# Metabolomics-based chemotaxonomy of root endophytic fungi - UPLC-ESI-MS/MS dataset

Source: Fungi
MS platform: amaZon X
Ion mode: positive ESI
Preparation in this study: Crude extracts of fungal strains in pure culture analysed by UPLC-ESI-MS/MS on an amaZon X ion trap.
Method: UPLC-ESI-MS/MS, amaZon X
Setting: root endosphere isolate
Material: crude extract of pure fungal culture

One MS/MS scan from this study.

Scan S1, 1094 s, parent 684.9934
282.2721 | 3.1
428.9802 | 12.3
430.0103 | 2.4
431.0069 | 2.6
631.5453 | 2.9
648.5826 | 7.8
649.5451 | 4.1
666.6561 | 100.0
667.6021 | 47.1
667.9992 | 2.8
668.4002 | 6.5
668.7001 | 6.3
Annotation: Likely inorganic or metal-containing ion. Estimated probability 0.65.
